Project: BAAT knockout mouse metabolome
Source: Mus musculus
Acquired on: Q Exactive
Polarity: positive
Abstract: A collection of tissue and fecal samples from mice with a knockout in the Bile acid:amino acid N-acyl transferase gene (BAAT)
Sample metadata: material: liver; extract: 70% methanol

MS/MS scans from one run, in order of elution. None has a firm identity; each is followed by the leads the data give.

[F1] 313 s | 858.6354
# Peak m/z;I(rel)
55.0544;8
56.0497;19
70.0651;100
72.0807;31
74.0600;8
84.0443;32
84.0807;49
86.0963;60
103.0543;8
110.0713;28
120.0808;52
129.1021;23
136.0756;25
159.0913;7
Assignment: Fragments with one fitting formula: 159.0913 C10H11N2+, 136.0756 C8H10NO+, 110.0713 C5H8N3+, 103.0543 C8H7+, 86.0963 C5H12N+, 84.0807 C5H10N+, 84.0443 C4H6NO+, 74.0600 C3H8NO+, 72.0807 C4H10N+, 70.0651 C4H8N+, 56.0497 C3H6N+, 55.0544 C4H7+.

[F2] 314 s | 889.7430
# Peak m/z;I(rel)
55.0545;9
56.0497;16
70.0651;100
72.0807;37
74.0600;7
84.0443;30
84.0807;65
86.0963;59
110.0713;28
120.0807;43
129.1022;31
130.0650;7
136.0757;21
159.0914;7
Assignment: Fragments with one fitting formula: 159.0914 C10H11N2+, 136.0757 C8H10NO+, 130.0650 C9H8N+, 110.0713 C5H8N3+, 86.0963 C5H12N+, 84.0807 C5H10N+, 84.0443 C4H6NO+, 74.0600 C3H8NO+, 72.0807 C4H10N+, 70.0651 C4H8N+, 56.0497 C3H6N+, 55.0545 C4H7+.

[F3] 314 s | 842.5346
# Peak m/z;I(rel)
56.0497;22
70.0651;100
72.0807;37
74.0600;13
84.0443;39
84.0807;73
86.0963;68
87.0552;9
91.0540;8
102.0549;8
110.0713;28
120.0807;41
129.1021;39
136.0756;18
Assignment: Fragments with one fitting formula: 136.0756 C8H10NO+, 110.0713 C5H8N3+, 102.0549 C4H8NO2+, 91.0540 C7H7+, 87.0552 C3H7N2O+, 86.0963 C5H12N+, 84.0807 C5H10N+, 84.0443 C4H6NO+, 74.0600 C3H8NO+, 72.0807 C4H10N+, 70.0651 C4H8N+, 56.0497 C3H6N+.
